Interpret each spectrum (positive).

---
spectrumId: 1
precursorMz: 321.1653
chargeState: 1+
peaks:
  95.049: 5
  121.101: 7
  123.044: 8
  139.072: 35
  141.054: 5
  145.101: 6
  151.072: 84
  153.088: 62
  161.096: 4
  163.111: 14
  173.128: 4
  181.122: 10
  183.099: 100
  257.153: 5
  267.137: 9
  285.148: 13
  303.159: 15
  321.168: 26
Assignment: Tentative composition C13H25N2O7+. The call may need more than this one scan. Observed at 0.5 min.

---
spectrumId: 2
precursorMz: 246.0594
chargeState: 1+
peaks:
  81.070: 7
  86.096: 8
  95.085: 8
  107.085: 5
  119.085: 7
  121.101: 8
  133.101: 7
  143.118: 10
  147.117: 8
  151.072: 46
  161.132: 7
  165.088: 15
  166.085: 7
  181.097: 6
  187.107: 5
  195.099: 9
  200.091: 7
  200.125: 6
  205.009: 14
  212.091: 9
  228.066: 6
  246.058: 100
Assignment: Tentative composition C8H9N5NaO3+. This ion alone may not settle the call. Observed at 0.5 min.

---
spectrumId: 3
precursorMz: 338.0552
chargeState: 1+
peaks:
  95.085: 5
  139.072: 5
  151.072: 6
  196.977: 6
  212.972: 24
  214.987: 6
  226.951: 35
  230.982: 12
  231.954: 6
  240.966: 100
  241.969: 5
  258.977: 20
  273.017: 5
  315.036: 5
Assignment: Likely inorganic or metal-containing ion. Observed at 0.5 min.

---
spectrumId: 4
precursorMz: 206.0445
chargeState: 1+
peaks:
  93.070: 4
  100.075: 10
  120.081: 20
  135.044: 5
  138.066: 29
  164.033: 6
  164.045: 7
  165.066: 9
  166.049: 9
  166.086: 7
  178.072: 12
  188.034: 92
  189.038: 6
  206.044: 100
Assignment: C10H8NO4+; most likely C10H7NO4 as [M+H]+. No structure assigned. Observed at 0.6 min.
Peak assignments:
m/z 206.044 C10H8NO4+ precursor
m/z 188.034 C10H6NO3+ (H2O lost)
m/z 164.033 C8H6NO3+ (C2H2O lost)
m/z 135.044 C8H7O2+ (C2HNO2 lost)

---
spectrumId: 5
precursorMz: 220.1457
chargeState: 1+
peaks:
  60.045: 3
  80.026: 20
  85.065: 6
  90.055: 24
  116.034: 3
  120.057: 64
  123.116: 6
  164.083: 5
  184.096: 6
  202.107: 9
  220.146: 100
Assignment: C11H23ClNO+; most likely C11H22ClNO as [M+H]+. No structure assigned. Observed at 0.6 min.
Possible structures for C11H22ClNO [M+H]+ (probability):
CC1(C)CC(O)CC(C)(C)N1CCCl (in silico), p=18%
something else, p=82%
Peak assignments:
m/z 220.146 C11H23ClNO+ precursor
m/z 164.083 C7H15ClNO+ (C4H8 lost)
m/z 123.116 C9H15+ (C2H8ClNO lost)
m/z 120.057 C5H11ClN+ (C6H12O lost)
m/z 85.065 C5H9O+ (C6H14ClN lost)
m/z 80.026 C2H7ClN+ (C9H16O lost)
m/z 60.045 C2H6NO+ (C9H17Cl lost)

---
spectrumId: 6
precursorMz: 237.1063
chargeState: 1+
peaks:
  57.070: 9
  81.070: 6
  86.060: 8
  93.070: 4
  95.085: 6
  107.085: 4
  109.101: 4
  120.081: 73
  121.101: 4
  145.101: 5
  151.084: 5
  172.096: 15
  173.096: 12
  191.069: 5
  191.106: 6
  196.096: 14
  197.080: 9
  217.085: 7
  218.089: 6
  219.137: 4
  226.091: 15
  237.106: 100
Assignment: By mass alone: 172.096 C8H14NO3+, 145.101 C11H13+, 120.081 C8H10N+, 109.101 C8H13+, 107.085 C8H11+, 95.085 C7H11+, 93.070 C7H9+, 86.060 C4H8NO+, 81.070 C6H9+, 57.070 C4H9+. Possible markers: 120.081 (phenylalanine immonium). Observed at 0.6 min.

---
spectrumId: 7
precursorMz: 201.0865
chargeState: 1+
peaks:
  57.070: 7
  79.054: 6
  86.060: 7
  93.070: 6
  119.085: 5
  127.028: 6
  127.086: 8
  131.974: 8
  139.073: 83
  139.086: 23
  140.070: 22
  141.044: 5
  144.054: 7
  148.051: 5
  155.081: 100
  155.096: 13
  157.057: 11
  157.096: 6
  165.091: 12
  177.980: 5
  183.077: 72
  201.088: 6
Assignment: C8H13N2O4+; most likely C8H12N2O4 as [M+H]+. No structure assigned. Observed at 0.6 min.
Peak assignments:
m/z 201.088 C8H13N2O4+ precursor
m/z 183.077 C8H11N2O3+ (H2O lost)
m/z 157.096 C7H13N2O2+ (CO2 lost)
m/z 155.081 C7H11N2O2+ (CH2O2 lost)
m/z 140.070 C7H10NO2+ (CH3NO2 lost)
m/z 139.086 C7H11N2O+ (CH2O3 lost)
m/z 127.086 C6H11N2O+ (C2H2O3 lost)
m/z 93.070 C7H9+ (CH4N2O4 lost)
m/z 86.060 C4H8NO+ (C4H5NO3 lost)
m/z 79.054 C6H7+ (C2H6N2O4 lost)
m/z 57.070 C4H9+ (C4H4N2O4 lost)

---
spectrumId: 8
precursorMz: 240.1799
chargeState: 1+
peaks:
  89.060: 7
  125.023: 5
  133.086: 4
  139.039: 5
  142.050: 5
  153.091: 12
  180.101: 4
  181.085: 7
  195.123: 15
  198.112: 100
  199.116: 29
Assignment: Tentative composition C10H26NO5+. This scan alone may not settle the call. Some main peaks are unassigned, so the spectrum may be mixed. Observed at 0.6 min.

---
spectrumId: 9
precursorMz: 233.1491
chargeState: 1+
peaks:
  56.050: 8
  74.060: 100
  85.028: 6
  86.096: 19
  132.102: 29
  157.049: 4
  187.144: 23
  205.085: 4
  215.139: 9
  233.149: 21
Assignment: C10H21N2O4+; most likely C10H20N2O4 as [M+H]+. No structure assigned. Observed at 0.6 min.
Possible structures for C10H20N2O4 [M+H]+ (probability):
Threonylleucine, CC(C)CC(NC(=O)C(N)C(C)O)C(=O)O, p=30%
Thr-Ile, CCC(C)C(NC(=O)C(N)C(C)O)C(=O)O, p=10%
something else, p=60%
Peak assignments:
m/z 233.149 C10H21N2O4+ precursor
m/z 215.139 C10H19N2O3+ (H2O lost)
m/z 187.144 C9H19N2O2+ (CH2O2 lost)
m/z 132.102 C6H14NO2+ (C4H7NO2 lost)
m/z 86.096 C5H12N+ (C5H9NO4 lost)
m/z 85.028 C4H5O2+ (C6H16N2O2 lost)
m/z 74.060 C3H8NO+ (C7H13NO3 lost)
m/z 56.050 C3H6N+ (C7H15NO4 lost)

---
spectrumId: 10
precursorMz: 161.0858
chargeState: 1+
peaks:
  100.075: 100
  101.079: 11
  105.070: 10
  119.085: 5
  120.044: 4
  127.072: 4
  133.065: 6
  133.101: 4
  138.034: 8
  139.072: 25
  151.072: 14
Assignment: By mass alone: 100.075 C5H10NO+. Observed at 0.6 min.

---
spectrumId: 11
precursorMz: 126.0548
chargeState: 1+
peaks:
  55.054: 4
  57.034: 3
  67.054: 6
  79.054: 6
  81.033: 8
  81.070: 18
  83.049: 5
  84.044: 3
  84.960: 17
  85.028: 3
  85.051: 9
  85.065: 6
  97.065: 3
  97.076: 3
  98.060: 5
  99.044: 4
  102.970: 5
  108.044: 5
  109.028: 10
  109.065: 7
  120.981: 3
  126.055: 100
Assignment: Ion formula C6H8NO2+; adduct and structure open. Observed at 0.6 min.

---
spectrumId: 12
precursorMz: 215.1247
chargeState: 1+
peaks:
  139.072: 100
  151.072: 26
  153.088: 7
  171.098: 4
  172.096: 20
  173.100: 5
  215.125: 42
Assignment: Tentatively 2-N,4-N-bis(methoxymethyl)-1,3,5-triazine-2,4,6-triamine, COCNc1nc(N)nc(NCOC)n1 (C7H14N6O2, [M+H]+). Observed at 0.6 min.
Possible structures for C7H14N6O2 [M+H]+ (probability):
2-N,4-N-bis(methoxymethyl)-1,3,5-triazine-2,4,6-triamine, COCNc1nc(N)nc(NCOC)n1, p=66%
2-N,2-N-bis(methoxymethyl)-1,3,5-triazine-2,4,6-triamine, COCN(COC)c1nc(N)nc(N)n1, p=10%
something else, p=24%

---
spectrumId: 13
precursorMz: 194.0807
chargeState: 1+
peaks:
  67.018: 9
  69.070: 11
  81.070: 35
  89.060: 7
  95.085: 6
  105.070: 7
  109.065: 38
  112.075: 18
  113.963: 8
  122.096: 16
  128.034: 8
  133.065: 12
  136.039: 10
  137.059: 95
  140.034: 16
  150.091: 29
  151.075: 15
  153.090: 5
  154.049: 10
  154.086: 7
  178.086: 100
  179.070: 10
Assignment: Ion formula C10H12NO3+; adduct and structure open. Observed at 0.6 min.
Peak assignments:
m/z 154.049 C7H8NO3+ (C3H4 lost)
m/z 151.075 C9H11O2+ (HNCO lost)
m/z 150.091 C9H12NO+ (CO2 lost)
m/z 140.034 C6H6NO3+ (C4H6 lost)
m/z 137.059 C8H9O2+ (C2H3NO lost)
m/z 136.039 C7H6NO2+ (C3H6O lost)
m/z 133.065 C9H9O+ (CH3NO2 lost)
m/z 128.034 C5H6NO3+ (C5H6 lost)
m/z 122.096 C8H12N+ (C2O3 lost)
m/z 112.075 C6H10NO+ (C4H2O2 lost)
m/z 109.065 C7H9O+ (C3H3NO2 lost)
m/z 105.070 C8H9+ (C2H3NO3 lost)
m/z 95.085 C7H11+ (C3HNO3 lost)
m/z 89.060 C4H9O2+ (C6H3NO lost)
m/z 81.070 C6H9+ (C4H3NO3 lost)
m/z 69.070 C5H9+ (C5H3NO3 lost)
m/z 67.018 C4H3O+ (C6H9NO2 lost)

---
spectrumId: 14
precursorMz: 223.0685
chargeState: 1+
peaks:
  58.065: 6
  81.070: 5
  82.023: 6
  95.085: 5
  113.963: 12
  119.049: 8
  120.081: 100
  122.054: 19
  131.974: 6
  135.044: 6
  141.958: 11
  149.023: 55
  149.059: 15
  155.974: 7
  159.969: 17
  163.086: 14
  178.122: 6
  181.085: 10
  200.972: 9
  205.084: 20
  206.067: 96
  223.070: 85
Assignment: C8H12N2NaO4+; most likely C8H12N2O4 as [M+Na]+. No structure assigned. This ion alone may not settle the call. Observed at 0.6 min.
Peak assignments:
m/z 223.070 C8H12N2NaO4+ precursor
m/z 206.067 C8H11N2NaO3+•
m/z 149.023 C8H5O3+ (H7N2NaO lost)
m/z 135.044 C8H7O2+ (H5N2NaO2 lost)
m/z 120.081 C8H10N+ (H2NNaO4 lost)
m/z 119.049 C8H7O+ (H5N2NaO3 lost)
m/z 95.085 C7H11+ (CHN2NaO4 lost)
m/z 81.070 C6H9+ (C2H3N2NaO4 lost)
m/z 58.065 C3H8N+ (C5H4NNaO4 lost)

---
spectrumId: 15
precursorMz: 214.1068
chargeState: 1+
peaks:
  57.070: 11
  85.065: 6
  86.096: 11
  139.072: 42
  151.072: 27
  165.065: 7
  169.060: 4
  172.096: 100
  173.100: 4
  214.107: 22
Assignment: C10H16NO4+; most likely C10H15NO4 as [M+H]+. No structure assigned. Observed at 0.6 min.
Peak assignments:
m/z 214.107 C10H16NO4+ precursor
m/z 172.096 C8H14NO3+ (C2H2O lost)
m/z 86.096 C5H12N+ (C5H4O4 lost)
m/z 85.065 C5H9O+ (C5H7NO3 lost)
m/z 57.070 C4H9+ (C6H7NO4 lost)

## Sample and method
Organism: Alternaria
Mass spectrometer: Q Exactive
This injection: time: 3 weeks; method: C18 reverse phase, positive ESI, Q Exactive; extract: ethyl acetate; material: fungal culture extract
Title: Chemical and Genetic Fungal Diversity
